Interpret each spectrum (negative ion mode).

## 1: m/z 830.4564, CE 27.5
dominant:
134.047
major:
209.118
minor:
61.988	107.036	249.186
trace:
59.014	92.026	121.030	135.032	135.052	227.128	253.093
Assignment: Small ions: 134.047 C5H4N5-, 107.036 C4H3N4-.

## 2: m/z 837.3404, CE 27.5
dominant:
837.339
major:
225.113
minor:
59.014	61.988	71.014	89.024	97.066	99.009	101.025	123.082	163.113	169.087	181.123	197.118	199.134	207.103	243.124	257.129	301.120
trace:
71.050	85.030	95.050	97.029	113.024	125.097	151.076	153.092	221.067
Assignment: Small ions: 163.113 C11H15O-, 125.097 C8H13O-, 123.082 C8H11O-, 113.024 C5H5O3-, 101.025 C4H5O3-, 99.009 C4H3O3-, 97.066 C6H9O-, 95.050 C6H7O-, 89.024 C3H5O3-, 85.030 C4H5O2-, 71.050 C4H7O-, 71.014 C3H3O2-, 59.014 C2H3O2-.

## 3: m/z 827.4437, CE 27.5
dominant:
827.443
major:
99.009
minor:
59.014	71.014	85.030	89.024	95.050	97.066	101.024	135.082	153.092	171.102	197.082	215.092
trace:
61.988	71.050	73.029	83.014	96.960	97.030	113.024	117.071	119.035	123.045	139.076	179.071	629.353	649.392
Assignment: C42H67O16-; most likely C42H68O16 as [M-H]-. No structure assigned.
Annotated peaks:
- 827.443 C42H67O16- precursor
- 215.092 C10H15O5-
- 197.082 C10H13O4-
- 179.071 C10H11O3-
- 171.102 C9H15O3-
- 153.092 C9H13O2-
- 139.076 C8H11O2-
- 135.082 C9H11O-
- 123.045 C7H7O2-
- 117.071 C9H9-
- 113.024 C5H5O3-
- 101.024 C4H5O3-
- 99.009 C4H3O3-
- 97.066 C6H9O-
- 95.050 C6H7O-
- 89.024 C3H5O3-
- 85.030 C4H5O2-
- 83.014 C4H3O2-
- 73.029 C3H5O2-
- 71.014 C3H3O2-
- 59.014 C2H3O2-

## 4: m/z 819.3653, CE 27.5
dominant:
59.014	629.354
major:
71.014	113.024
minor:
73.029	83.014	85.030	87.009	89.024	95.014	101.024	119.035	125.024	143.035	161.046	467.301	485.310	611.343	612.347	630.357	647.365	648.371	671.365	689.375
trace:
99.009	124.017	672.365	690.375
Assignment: Best ion formula, uncertain: C38H59O19-.
Annotated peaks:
- 689.375 C34H57O14- loss of C4H2O5
- 671.365 C34H55O13- loss of C4H4O6
- 647.365 C32H55O13- loss of C6H4O6
- 161.046 C6H9O5-
- 143.035 C6H7O4-
- 125.024 C6H5O3-
- 119.035 C4H7O4-
- 113.024 C5H5O3-
- 101.024 C4H5O3-
- 95.014 C5H3O2-
- 89.024 C3H5O3-
- 87.009 C3H3O3-
- 85.030 C4H5O2-
- 83.014 C4H3O2-
- 73.029 C3H5O2-
- 71.014 C3H3O2-
- 59.014 C2H3O2-

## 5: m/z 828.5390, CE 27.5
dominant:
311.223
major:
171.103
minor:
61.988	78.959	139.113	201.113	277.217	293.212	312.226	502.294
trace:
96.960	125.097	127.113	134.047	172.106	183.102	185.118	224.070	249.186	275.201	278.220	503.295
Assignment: Best ion formula, uncertain: C44H79NO11P-.

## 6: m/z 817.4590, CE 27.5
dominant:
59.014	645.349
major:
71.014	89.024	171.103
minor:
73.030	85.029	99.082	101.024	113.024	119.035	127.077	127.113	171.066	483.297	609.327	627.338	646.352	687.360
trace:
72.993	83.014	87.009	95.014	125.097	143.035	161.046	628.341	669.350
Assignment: Best ion formula, uncertain: C41H69O16-.
Annotated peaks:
- 687.360 C34H55O14- loss of C7H14O2
- 669.350 C34H53O13- loss of C7H16O3
- 483.297 C26H43O8-
- 171.103 C9H15O3-
- 171.066 C8H11O4-
- 161.046 C6H9O5-
- 127.113 C8H15O-
- 127.077 C7H11O2-
- 119.035 C4H7O4-
- 113.024 C5H5O3-
- 101.024 C4H5O3-
- 99.082 C6H11O-
- 89.024 C3H5O3-
- 85.029 C4H5O2-
- 83.014 C4H3O2-
- 73.030 C3H5O2-
- 71.014 C3H3O2-
- 59.014 C2H3O2-

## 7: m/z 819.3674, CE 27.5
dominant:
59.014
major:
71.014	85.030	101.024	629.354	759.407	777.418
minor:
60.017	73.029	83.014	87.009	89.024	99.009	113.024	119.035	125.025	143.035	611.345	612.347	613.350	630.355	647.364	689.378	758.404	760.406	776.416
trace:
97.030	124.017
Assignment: Best ion formula, uncertain: C38H59O19-.
Annotated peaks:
- 689.378 C34H57O14- loss of C4H2O5
- 629.354 C32H53O12- loss of C6H6O7
- 611.345 C32H51O11-
- 143.035 C6H7O4-
- 125.025 C6H5O3-
- 119.035 C4H7O4-
- 113.024 C5H5O3-
- 101.024 C4H5O3-
- 99.009 C4H3O3-
- 97.030 C5H5O2-
- 89.024 C3H5O3-
- 87.009 C3H3O3-
- 85.030 C4H5O2-
- 83.014 C4H3O2-
- 73.029 C3H5O2-
- 71.014 C3H3O2-
- 59.014 C2H3O2-

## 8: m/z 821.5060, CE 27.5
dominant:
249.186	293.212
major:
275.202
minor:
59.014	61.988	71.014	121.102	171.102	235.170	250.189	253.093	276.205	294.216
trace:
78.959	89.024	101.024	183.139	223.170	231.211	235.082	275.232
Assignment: Small ions: 121.102 C9H13-, 71.014 C3H3O2-, 59.014 C2H3O2-.

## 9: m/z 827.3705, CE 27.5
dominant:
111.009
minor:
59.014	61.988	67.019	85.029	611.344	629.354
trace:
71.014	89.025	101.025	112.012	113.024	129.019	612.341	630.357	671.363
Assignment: Best ion formula, uncertain: C40H59O18-.
Annotated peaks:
- 611.344 C32H51O11-
- 111.009 C5H3O3-
- 85.029 C4H5O2-
- 71.014 C3H3O2-
- 67.019 C4H3O-
- 59.014 C2H3O2-

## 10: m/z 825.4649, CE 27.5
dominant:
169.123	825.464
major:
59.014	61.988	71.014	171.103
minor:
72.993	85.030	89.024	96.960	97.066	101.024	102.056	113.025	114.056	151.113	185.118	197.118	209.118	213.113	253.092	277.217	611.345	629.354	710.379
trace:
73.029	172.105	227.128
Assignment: Best ion formula, uncertain: C43H69O15-.
Annotated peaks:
- 825.464 C43H69O15- precursor
- 629.354 C32H53O12- loss of C11H16O3
- 611.345 C32H51O11-
- 213.113 C11H17O4-
- 185.118 C10H17O3-
- 171.103 C9H15O3-
- 169.123 C10H17O2-
- 151.113 C10H15O-
- 113.025 C5H5O3-
- 101.024 C4H5O3-
- 97.066 C6H9O-
- 89.024 C3H5O3-
- 85.030 C4H5O2-
- 73.029 C3H5O2-
- 72.993 C2HO3-
- 71.014 C3H3O2-
- 59.014 C2H3O2-

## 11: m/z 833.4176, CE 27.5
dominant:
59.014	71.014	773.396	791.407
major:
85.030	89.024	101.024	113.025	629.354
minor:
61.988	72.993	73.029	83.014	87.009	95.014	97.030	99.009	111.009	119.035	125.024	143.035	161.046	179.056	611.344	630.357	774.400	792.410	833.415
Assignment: Small ions: 125.024 C6H5O3-, 113.025 C5H5O3-, 111.009 C5H3O3-, 101.024 C4H5O3-, 99.009 C4H3O3-, 97.030 C5H5O2-, 95.014 C5H3O2-, 89.024 C3H5O3-, 87.009 C3H3O3-, 85.030 C4H5O2-, 83.014 C4H3O2-, 73.029 C3H5O2-, 72.993 C2HO3-, 71.014 C3H3O2-, 59.014 C2H3O2-.

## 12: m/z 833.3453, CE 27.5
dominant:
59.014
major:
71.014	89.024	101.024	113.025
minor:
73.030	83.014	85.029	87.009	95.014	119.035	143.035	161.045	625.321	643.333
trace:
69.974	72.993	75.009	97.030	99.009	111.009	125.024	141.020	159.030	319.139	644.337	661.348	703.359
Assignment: Best ion formula, uncertain: C38H57O20-.
Annotated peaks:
- 643.333 C32H51O13- loss of C6H6O7
- 161.045 C6H9O5-
- 143.035 C6H7O4-
- 119.035 C4H7O4-
- 113.025 C5H5O3-
- 111.009 C5H3O3-
- 101.024 C4H5O3-
- 95.014 C5H3O2-
- 89.024 C3H5O3-
- 87.009 C3H3O3-
- 85.029 C4H5O2-
- 83.014 C4H3O2-
- 75.009 C2H3O3-
- 73.030 C3H5O2-
- 71.014 C3H3O2-
- 59.014 C2H3O2-

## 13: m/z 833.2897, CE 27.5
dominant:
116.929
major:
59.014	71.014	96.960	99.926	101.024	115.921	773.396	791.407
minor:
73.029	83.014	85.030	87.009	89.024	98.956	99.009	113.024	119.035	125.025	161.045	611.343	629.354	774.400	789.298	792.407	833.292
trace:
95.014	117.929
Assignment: Small ions: 125.025 C6H5O3-, 119.035 C4H7O4-, 113.024 C5H5O3-, 101.024 C4H5O3-, 99.009 C4H3O3-, 89.024 C3H5O3-, 87.009 C3H3O3-, 85.030 C4H5O2-, 83.014 C4H3O2-, 73.029 C3H5O2-, 71.014 C3H3O2-, 59.014 C2H3O2-.

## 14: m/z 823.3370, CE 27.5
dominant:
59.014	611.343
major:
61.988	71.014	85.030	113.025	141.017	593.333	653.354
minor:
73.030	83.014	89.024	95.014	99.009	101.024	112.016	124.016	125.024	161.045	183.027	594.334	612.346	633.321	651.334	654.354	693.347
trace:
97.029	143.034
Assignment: Small ions: 113.025 C5H5O3-, 101.024 C4H5O3-, 99.009 C4H3O3-, 95.014 C5H3O2-, 89.024 C3H5O3-, 85.030 C4H5O2-, 83.014 C4H3O2-, 73.030 C3H5O2-, 71.014 C3H3O2-, 59.014 C2H3O2-.

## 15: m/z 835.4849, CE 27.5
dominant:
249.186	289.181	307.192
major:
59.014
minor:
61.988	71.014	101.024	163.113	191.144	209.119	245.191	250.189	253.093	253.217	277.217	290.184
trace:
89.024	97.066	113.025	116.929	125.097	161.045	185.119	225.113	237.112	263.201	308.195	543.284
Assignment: Small ions: 101.024 C4H5O3-, 71.014 C3H3O2-, 59.014 C2H3O2-.

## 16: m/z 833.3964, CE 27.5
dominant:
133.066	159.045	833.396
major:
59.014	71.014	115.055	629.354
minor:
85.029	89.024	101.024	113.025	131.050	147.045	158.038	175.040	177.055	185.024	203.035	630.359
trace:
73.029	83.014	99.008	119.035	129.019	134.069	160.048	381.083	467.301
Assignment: Best ion formula, uncertain: C43H61O16-.
Annotated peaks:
- 833.396 C43H61O16- precursor
- 629.354 C32H53O12-
- 381.083 C17H17O10-
- 203.035 C11H7O4-
- 177.055 C10H9O3-
- 175.040 C10H7O3-
- 159.045 C10H7O2-
- 158.038 C10H6O2-•
- 147.045 C9H7O2-
- 133.066 C9H9O-
- 131.050 C9H7O-
- 129.019 C5H5O4-
- 119.035 C4H7O4-
- 115.055 C9H7-
- 113.025 C5H5O3-
- 101.024 C4H5O3-
- 99.008 C4H3O3-
- 89.024 C3H5O3-
- 85.029 C4H5O2-
- 83.014 C4H3O2-
- 73.029 C3H5O2-
- 71.014 C3H3O2-
- 59.014 C2H3O2-

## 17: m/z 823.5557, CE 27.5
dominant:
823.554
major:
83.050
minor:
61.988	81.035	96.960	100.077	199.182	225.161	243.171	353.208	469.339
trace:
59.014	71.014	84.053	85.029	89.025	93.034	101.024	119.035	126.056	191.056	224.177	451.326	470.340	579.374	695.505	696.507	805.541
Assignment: Small ions: 100.077 C5H10NO-, 89.025 C3H5O3-, 83.050 C5H7O-, 81.035 C5H5O-, 71.014 C3H3O2-, 59.014 C2H3O2-.

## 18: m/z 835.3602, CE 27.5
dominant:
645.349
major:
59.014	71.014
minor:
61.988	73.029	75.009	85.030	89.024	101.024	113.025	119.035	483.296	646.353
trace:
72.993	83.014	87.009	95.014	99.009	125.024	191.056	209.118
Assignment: Best ion formula, uncertain: C38H59O20-.
Annotated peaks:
- 645.349 C32H53O13- loss of C6H6O7
- 483.296 C26H43O8-
- 119.035 C4H7O4-
- 113.025 C5H5O3-
- 101.024 C4H5O3-
- 89.024 C3H5O3-
- 85.030 C4H5O2-
- 75.009 C2H3O3-
- 73.029 C3H5O2-
- 71.014 C3H3O2-
- 59.014 C2H3O2-

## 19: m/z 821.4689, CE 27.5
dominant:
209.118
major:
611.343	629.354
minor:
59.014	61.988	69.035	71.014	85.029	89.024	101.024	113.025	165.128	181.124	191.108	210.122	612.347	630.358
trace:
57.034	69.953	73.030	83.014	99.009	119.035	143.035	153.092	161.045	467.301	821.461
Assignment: Best ion formula, uncertain: C44H69O14-.
Annotated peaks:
- 629.354 C32H53O12- loss of C12H16O2
- 611.343 C32H51O11-
- 209.118 C12H17O3-
- 191.108 C12H15O2-
- 181.124 C11H17O2-
- 165.128 C11H17O-
- 113.025 C5H5O3-
- 101.024 C4H5O3-
- 89.024 C3H5O3-
- 85.029 C4H5O2-
- 71.014 C3H3O2-
- 69.035 C4H5O-
- 59.014 C2H3O2-

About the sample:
Organism listed for the study: Lycium chinense
Mass spectrometer: Q Exactive
Dataset: Reference metabolome of Lycium chinense, several tissues, redundant spectra removed
